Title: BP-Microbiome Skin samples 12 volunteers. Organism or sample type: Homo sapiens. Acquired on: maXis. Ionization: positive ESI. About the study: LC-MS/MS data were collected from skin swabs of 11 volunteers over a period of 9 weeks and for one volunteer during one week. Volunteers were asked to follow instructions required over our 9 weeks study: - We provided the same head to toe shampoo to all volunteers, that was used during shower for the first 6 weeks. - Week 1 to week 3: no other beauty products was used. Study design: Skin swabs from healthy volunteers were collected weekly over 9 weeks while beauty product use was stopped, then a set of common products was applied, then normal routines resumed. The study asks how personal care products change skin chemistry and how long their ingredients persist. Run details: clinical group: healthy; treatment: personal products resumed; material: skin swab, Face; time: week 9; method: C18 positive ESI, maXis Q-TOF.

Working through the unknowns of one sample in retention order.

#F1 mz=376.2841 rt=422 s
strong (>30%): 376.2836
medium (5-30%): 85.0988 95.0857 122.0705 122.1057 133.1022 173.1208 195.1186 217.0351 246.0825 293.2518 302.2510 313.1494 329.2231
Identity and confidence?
Best ion formula, uncertain: C23H38NO3+.

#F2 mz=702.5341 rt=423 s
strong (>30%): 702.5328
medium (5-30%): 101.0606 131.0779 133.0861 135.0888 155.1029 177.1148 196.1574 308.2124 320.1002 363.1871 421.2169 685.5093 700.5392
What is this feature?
Best ion formula, uncertain: C35H76NO12+. This scan alone may not settle the call.

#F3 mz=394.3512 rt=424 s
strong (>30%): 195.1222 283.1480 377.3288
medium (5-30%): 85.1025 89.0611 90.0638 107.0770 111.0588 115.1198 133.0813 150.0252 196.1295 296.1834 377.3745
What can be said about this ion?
Best ion formula, uncertain: C21H48NO5+. This scan alone may not settle the call. Some main peaks are unassigned, so the spectrum may be mixed.

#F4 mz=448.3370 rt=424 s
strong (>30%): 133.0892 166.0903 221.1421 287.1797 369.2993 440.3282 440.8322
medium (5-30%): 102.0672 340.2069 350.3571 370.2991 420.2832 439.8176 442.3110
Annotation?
Precursor loses H3PO4 to 350.3571. No formula scored well. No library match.

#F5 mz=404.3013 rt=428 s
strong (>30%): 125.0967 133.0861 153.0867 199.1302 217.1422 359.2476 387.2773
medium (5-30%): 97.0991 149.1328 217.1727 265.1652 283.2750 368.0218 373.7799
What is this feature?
Best ion formula, uncertain: C21H42NO6+. The call may need more than this one scan. Some main peaks are unassigned, so the spectrum may be mixed.

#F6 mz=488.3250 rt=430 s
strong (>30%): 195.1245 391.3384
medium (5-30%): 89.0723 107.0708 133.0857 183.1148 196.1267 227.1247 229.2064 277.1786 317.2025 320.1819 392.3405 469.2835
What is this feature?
The ion is C22H50NO8S+. This scan alone may not settle the call.

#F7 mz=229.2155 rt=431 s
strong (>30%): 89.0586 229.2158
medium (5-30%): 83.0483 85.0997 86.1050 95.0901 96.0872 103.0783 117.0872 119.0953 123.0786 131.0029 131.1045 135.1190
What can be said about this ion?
Ion C14H29O2+, likely [M+H]+ of C14H28O2; structure open.

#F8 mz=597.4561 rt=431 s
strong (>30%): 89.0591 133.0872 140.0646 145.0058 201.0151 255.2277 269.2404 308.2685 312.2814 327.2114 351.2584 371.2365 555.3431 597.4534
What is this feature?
Best ion formula, uncertain: C31H65O10+. This scan alone may not settle the call. Some main peaks are unassigned, so the spectrum may be mixed.

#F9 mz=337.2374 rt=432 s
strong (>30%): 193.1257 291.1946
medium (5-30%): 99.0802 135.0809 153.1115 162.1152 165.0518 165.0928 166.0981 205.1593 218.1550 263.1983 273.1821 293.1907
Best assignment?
Best ion formula, uncertain: C20H33O4+.

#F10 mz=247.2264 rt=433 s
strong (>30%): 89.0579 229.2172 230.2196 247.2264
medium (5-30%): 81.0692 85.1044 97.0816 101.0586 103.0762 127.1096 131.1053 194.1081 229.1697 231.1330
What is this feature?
Best ion formula, uncertain: C14H31O3+. This scan alone may not settle the call.

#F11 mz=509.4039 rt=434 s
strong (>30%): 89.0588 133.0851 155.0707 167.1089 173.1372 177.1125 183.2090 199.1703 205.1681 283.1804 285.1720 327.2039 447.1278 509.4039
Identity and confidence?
Best ion formula, uncertain: C27H57O8+. This scan alone may not settle the call. Some main peaks are unassigned, so the spectrum may be mixed.

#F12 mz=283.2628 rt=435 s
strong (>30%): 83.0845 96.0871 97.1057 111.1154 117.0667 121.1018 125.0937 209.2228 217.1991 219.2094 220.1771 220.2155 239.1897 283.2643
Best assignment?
Best ion formula, uncertain: C18H35O2+. Some main peaks are unassigned, so the spectrum may be mixed.

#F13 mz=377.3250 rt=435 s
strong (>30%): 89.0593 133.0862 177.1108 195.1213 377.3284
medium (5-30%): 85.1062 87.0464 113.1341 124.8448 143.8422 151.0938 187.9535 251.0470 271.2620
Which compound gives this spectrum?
The ion is C21H45O5+. This scan alone may not settle the call.

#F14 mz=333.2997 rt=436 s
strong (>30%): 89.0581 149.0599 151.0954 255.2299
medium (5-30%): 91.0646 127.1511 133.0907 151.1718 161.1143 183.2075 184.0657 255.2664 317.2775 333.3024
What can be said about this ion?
Best ion formula, uncertain: C19H41O4+. This scan alone may not settle the call. Some main peaks are unassigned, so the spectrum may be mixed.

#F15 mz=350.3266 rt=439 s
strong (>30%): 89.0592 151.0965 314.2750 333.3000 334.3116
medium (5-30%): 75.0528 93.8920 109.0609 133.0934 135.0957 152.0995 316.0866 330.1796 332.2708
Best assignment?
Best ion formula, uncertain: C19H44NO4+. Some main peaks are unassigned, so the spectrum may be mixed.

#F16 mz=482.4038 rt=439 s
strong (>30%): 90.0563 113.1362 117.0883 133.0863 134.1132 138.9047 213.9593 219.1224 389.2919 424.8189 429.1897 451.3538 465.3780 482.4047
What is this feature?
The ion is C25H56NO7+. This scan alone may not settle the call. Some main peaks are unassigned, so the spectrum may be mixed.

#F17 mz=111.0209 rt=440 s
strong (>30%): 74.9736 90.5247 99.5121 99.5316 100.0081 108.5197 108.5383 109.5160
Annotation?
Best ion formula, uncertain: C2H8O3P+. This scan alone may not settle the call. Some main peaks are unassigned, so the spectrum may be mixed.

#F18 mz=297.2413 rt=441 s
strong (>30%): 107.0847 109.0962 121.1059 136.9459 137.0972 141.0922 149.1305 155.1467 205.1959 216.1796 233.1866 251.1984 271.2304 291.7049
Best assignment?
Best ion formula, uncertain: C18H33O3+. This scan alone may not settle the call. Some main peaks are unassigned, so the spectrum may be mixed.

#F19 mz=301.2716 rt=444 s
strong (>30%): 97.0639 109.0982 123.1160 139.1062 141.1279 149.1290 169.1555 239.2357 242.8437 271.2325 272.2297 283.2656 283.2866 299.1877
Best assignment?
Best ion formula, uncertain: C18H37O3+. This ion alone may not settle the call. Some main peaks are unassigned, so the spectrum may be mixed.

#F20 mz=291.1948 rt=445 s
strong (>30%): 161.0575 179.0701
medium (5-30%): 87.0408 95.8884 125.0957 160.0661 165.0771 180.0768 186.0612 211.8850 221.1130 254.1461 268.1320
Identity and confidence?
The ion is C18H27O3+. This scan alone may not settle the call.

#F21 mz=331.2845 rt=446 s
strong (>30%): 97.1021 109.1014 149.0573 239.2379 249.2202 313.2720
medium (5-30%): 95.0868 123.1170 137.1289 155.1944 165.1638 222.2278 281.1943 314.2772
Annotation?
The ion is C19H39O4+. Some main peaks are unassigned, so the spectrum may be mixed.

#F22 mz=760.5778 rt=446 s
strong (>30%): 760.5740 [C38H82NO13+ precursor]
medium (5-30%): 89.0587 [C4H9O2+] 90.0694 117.0895 [C6H13O2+] 133.0860 [C6H13O3+] 177.1133 [C8H17O4+] 197.2264 [C14H29+] 221.1456 249.1857 [C16H25O2+] 285.2720 481.3608 743.5551 [C38H79O13+ loss of NH3] 744.5427 [C37H78NO13+ loss of CH4] 758.4202
Annotation?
Best ion formula, uncertain: C38H82NO13+. (p = 0.74)

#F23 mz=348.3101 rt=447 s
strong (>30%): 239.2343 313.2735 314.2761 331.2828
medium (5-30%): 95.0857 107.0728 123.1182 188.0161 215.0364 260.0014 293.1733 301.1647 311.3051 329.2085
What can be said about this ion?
Best ion formula, uncertain: C19H42NO4+. Some main peaks are unassigned, so the spectrum may be mixed.

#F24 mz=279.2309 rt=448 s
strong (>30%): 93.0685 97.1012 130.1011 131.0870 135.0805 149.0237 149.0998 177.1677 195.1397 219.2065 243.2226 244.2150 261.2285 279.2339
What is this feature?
Best ion formula, uncertain: C18H31O2+. Some main peaks are unassigned, so the spectrum may be mixed.

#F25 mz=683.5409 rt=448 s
strong (>30%): 353.2671 354.2716
medium (5-30%): 81.0692 [C6H9+] 133.0792 140.0662 143.0850 [C11H11+] 151.1074 228.1325 334.0234 345.1981 353.3282 403.2847 507.3185 681.4377
Best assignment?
Best ion formula, uncertain: C38H76NaO8+. This ion alone may not settle the call. (p = 0.83)

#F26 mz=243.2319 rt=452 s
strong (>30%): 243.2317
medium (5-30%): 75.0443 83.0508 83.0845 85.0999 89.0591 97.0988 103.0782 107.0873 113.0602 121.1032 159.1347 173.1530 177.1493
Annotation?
The ion is C15H31O2+.

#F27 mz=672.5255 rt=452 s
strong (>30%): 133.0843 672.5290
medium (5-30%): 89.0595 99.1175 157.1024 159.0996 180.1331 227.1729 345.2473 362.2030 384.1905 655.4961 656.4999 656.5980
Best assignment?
Best ion formula, uncertain: C34H74NO11+. This scan alone may not settle the call.

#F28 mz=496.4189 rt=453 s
strong (>30%): 479.3954 [C26H55O7+ loss of NH3] 480.3963 496.4232 [C26H58NO7+ precursor]
medium (5-30%): 89.0598 117.0914 [C6H13O2+] 128.1517 133.0849 134.0916 177.1110 283.1779 365.2170 370.3140 481.4041 493.3316
What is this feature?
Ion C26H58NO7+, likely [M+NH4]+ of C26H54O7; structure open. This scan alone may not settle the call. (p = 0.70).
Chance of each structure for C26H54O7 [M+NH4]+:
0.27 3,6,9,12,15,18-Hexaoxadotriacontan-1-ol, CCCCCCCCCCCCCCOCCOCCOCCOCCOCCOCCO
0.73 none of these

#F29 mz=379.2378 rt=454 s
strong (>30%): 232.0751 250.0869 [C16H12NO2+]
medium (5-30%): 89.0574 105.0319 [C7H5O+] 108.0874 113.1342 158.9918 175.0337 204.0798 [C15H10N+] 204.9833 205.0807 213.0433 250.1420 251.0901
Identity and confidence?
Tentatively Octocrylene, CCCCC(CC)COC(=O)C(C#N)=C(c1ccccc1)c1ccccc1 (C24H27NO2, [M+NH4]+). This scan alone may not settle the call. (p = 0.52).
Chance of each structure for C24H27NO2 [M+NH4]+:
0.52 Octocrylene, CCCCC(CC)COC(=O)C(C#N)=C(c1ccccc1)c1ccccc1
0.48 none of these
